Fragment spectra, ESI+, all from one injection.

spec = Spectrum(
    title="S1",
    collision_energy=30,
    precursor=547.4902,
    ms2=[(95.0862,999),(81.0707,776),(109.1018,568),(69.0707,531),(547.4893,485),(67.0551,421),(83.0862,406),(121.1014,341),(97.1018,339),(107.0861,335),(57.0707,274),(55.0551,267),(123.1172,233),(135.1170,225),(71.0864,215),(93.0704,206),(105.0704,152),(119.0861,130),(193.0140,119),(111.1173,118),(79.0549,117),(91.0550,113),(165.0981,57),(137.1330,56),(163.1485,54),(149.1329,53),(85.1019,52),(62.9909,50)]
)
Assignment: By mass alone: 163.1485 C12H19+, 149.1329 C11H17+, 137.1330 C10H17+, 135.1170 C10H15+, 123.1172 C9H15+, 121.1014 C9H13+, 119.0861 C9H11+, 111.1173 C8H15+, 109.1018 C8H13+, 107.0861 C8H11+, 105.0704 C8H9+, 97.1018 C7H13+, 95.0862 C7H11+, 93.0704 C7H9+, 91.0550 C7H7+, 85.1019 C6H13+, 83.0862 C6H11+, 81.0707 C6H9+, 79.0549 C6H7+, 71.0864 C5H11+, 69.0707 C5H9+, 67.0551 C5H7+, 57.0707 C4H9+, 55.0551 C4H7+. Tentative formulas, best first: C36H67OS+ (score 0.11, explains 97%). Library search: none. Observed at 869 s.

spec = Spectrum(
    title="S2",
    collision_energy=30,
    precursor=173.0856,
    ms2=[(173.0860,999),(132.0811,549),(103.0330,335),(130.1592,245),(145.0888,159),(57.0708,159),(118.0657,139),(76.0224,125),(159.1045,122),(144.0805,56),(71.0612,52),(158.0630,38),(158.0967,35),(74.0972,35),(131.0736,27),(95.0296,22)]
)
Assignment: Tentative composition C6H13N4S+. The spectrum may be mixed. Observed at 869 s.

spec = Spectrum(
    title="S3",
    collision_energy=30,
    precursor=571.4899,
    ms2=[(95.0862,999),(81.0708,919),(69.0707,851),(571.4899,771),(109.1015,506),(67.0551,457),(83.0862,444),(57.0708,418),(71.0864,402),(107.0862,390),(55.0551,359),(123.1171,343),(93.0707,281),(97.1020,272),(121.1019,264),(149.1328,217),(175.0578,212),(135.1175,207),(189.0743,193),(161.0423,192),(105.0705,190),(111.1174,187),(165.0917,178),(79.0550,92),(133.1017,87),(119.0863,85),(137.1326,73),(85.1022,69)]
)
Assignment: By mass alone: 149.1328 C11H17+, 137.1326 C10H17+, 135.1175 C10H15+, 133.1017 C10H13+, 123.1171 C9H15+, 121.1019 C9H13+, 119.0863 C9H11+, 111.1174 C8H15+, 109.1015 C8H13+, 107.0862 C8H11+, 105.0705 C8H9+, 97.1020 C7H13+, 95.0862 C7H11+, 93.0707 C7H9+, 83.0862 C6H11+, 81.0708 C6H9+, 79.0550 C6H7+, 71.0864 C5H11+, 69.0707 C5H9+, 67.0551 C5H7+, 57.0708 C4H9+, 55.0551 C4H7+. No formula scored well. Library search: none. Observed at 869 s.

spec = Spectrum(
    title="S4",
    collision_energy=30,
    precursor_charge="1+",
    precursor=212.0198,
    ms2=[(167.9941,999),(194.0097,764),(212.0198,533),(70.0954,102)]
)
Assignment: C9H10NOS2+; most likely C9H9NOS2 as [M+H]+. No structure assigned. (p = 0.90). Observed at 869 s.
Chance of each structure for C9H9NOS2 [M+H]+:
  2-(1,3-benzothiazol-2-ylsulfanyl)ethanol, OCCSc1nc2ccccc2s1, p=22%
  something else, p=78%
Annotated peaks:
  167.9941 C7H6NS2+
  194.0097 C9H8NS2+
  212.0198 C9H10NOS2+ (precursor)

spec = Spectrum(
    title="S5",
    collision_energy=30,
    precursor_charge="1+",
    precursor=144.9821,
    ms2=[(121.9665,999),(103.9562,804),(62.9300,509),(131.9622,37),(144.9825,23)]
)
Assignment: Reads as inorganic or metal-containing ion. (p = 0.80). Observed at 870 s.

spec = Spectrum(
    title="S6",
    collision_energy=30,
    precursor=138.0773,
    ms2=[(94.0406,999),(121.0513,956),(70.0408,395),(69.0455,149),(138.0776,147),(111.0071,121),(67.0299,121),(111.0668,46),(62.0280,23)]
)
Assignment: C5H8N5+; most likely C5H7N5 as [M+H]+. No structure assigned. (p = 0.73) The spectrum may be mixed. Observed at 870 s.
Annotated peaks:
  67.0299 C3H3N2+
  69.0455 C3H5N2+
  94.0406 C4H4N3+
  111.0668 C4H7N4+
  121.0513 C5H5N4+
  138.0776 C5H8N5+ (precursor)

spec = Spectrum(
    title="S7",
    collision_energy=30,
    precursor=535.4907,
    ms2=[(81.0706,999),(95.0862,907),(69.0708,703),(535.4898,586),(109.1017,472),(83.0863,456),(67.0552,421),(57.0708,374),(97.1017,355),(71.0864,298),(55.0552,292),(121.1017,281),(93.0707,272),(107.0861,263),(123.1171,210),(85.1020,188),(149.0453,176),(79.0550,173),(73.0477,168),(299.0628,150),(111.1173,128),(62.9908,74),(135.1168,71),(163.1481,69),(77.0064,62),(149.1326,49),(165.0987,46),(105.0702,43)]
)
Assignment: By mass alone: 149.0453 C5H9O5+, 135.1168 C10H15+, 123.1171 C9H15+, 121.1017 C9H13+, 111.1173 C8H15+, 109.1017 C8H13+, 107.0861 C8H11+, 97.1017 C7H13+, 95.0862 C7H11+, 93.0707 C7H9+, 85.1020 C6H13+, 83.0863 C6H11+, 81.0706 C6H9+, 79.0550 C6H7+, 71.0864 C5H11+, 69.0708 C5H9+. Tentative formulas, best first: C35H67OS+ (score 0.25, explains 74%). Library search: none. Observed at 870 s.

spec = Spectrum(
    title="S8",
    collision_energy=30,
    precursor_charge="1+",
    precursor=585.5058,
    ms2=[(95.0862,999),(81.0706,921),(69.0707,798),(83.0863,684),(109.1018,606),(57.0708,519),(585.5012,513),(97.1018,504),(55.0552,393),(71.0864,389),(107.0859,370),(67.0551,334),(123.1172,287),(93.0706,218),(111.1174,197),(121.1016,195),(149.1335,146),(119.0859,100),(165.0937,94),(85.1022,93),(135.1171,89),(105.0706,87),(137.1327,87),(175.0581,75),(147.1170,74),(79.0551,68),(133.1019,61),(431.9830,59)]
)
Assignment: By mass alone: 149.1335 C11H17+, 147.1170 C11H15+, 137.1327 C10H17+, 135.1171 C10H15+, 133.1019 C10H13+, 123.1172 C9H15+, 121.1016 C9H13+, 119.0859 C9H11+, 111.1174 C8H15+, 109.1018 C8H13+, 107.0859 C8H11+, 105.0706 C8H9+, 97.1018 C7H13+, 95.0862 C7H11+, 93.0706 C7H9+, 85.1022 C6H13+, 83.0863 C6H11+, 81.0706 C6H9+, 79.0551 C6H7+, 71.0864 C5H11+, 69.0707 C5H9+, 67.0551 C5H7+. No formula scored well. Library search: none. Observed at 870 s.

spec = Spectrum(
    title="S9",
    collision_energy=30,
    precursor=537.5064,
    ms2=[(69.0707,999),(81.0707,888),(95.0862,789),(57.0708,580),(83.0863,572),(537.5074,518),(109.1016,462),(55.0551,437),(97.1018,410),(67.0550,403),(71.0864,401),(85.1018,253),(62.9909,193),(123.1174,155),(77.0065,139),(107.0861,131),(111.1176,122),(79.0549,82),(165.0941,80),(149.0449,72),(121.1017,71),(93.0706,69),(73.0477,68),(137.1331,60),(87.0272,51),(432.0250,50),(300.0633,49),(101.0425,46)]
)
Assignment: By mass alone: 137.1331 C10H17+, 123.1174 C9H15+, 121.1017 C9H13+, 111.1176 C8H15+, 109.1016 C8H13+, 107.0861 C8H11+, 97.1018 C7H13+, 95.0862 C7H11+, 93.0706 C7H9+, 85.1018 C6H13+, 83.0863 C6H11+, 81.0707 C6H9+, 79.0549 C6H7+, 71.0864 C5H11+, 69.0707 C5H9+, 67.0550 C5H7+, 57.0708 C4H9+. Tentative formulas, best first: C35H69OS+ (score 0.28, explains 85%). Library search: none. Observed at 871 s.

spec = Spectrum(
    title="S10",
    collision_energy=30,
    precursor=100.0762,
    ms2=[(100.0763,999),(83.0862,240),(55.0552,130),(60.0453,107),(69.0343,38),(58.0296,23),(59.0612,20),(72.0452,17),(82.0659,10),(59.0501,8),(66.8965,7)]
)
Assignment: Tentative composition C5H10NO+. (p = 0.88). Observed at 871 s.
Chance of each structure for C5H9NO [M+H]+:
  alpha-Valerolactam, CCCC1NC1=O, p=10%
  something else, p=90%
Annotated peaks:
  55.0552 C4H7+
  58.0296 C2H4NO+
  60.0453 C2H6NO+
  69.0343 C4H5O+
  72.0452 C3H6NO+
  82.0659 C5H8N+
  100.0763 C5H10NO+ (precursor)

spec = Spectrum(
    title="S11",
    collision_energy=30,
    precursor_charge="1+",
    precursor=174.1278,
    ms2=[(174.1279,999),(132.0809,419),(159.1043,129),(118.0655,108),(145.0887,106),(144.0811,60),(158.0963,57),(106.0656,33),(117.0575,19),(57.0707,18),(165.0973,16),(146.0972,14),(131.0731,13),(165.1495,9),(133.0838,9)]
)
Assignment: [M+H]+ of C12H15N, probably 2,2,4-Trimethyl-1,2-dihydroquinoline, CC1=CC(C)(C)Nc2ccccc21. Likely class: Quinolines and derivatives. (p = 0.88). Observed at 871 s.
Chance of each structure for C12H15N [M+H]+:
  2,2,4-Trimethyl-1,2-dihydroquinoline, CC1=CC(C)(C)Nc2ccccc21, p=88%
  something else, p=12%
Annotated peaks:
  57.0707 C4H9+
  106.0656 C7H8N+
  118.0655 C8H8N+
  132.0809 C9H10N+
  144.0811 C10H10N+
  145.0887 C10H11N+•
  158.0963 C11H12N+
  159.1043 C11H13N+•
  174.1279 C12H16N+ (precursor)

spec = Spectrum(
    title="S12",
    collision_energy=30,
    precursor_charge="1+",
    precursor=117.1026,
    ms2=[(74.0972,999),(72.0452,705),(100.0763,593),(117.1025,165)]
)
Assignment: [M+H]+ of C5H12N2O, probably 1,1-diethylurea, CCN(CC)C(N)=O. Likely class: Organic carbonic acids and derivatives. (p = 0.75). Observed at 871 s.
Chance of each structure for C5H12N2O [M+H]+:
  1,1-diethylurea, CCN(CC)C(N)=O, p=75%
  something else, p=25%
Annotated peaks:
  72.0452 C3H6NO+
  74.0972 C4H12N+
  100.0763 C5H10NO+
  117.1025 C5H13N2O+ (precursor)

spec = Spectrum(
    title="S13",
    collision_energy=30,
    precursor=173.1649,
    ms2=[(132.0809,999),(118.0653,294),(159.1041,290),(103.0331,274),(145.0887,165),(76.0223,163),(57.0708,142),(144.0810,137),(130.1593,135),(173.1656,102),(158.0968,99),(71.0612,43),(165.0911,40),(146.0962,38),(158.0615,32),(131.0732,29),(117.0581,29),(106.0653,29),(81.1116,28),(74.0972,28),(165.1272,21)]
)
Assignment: Tentative composition C9H21N2O+. This spectrum alone may not be enough to confirm it. Some main peaks are unassigned, so the spectrum may be mixed. The spectrum may be mixed. Observed at 872 s.

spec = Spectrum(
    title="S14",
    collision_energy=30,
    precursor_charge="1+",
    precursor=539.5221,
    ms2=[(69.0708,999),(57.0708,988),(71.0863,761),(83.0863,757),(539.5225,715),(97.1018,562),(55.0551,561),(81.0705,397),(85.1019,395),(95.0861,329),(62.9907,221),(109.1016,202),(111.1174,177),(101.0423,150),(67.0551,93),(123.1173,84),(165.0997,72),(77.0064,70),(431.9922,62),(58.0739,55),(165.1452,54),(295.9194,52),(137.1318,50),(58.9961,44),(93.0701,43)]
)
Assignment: By mass alone: 123.1173 C9H15+, 111.1174 C8H15+, 109.1016 C8H13+, 97.1018 C7H13+, 95.0861 C7H11+, 85.1019 C6H13+, 83.0863 C6H11+, 81.0705 C6H9+, 71.0863 C5H11+, 69.0708 C5H9+, 67.0551 C5H7+. No formula scored well. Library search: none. Observed at 872 s.

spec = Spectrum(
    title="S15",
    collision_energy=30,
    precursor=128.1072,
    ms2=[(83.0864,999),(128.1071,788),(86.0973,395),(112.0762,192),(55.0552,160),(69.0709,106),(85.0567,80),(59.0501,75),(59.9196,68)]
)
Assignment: [M+H]+ of C7H13NO; best candidate, uncertain: N-Cyclohexylformamide, O=CNC1CCCCC1. (p = 0.54). Observed at 872 s.
Chance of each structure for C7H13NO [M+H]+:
  N-Cyclohexylformamide, O=CNC1CCCCC1, p=54%
  Cyclohexanecarboxamide, NC(=O)C1CCCCC1, p=4%
  something else, p=42%
Annotated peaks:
  55.0552 C4H7+
  59.0501 C3H7O+
  69.0709 C5H9+
  83.0864 C6H11+
  86.0973 C5H12N+
  112.0762 C6H10NO+
  128.1071 C7H14NO+ (precursor)

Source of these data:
Sample origin: Homo sapiens
MS platform: Thermo Q Exactive Orbitrap
Sample metadata: strain: 5637 bladder cancer cell line; method: positive mode, reversed phase; time: 24 h; material: cultured cells; treatment: normoxia (control); sample source: 5637 cells
Study: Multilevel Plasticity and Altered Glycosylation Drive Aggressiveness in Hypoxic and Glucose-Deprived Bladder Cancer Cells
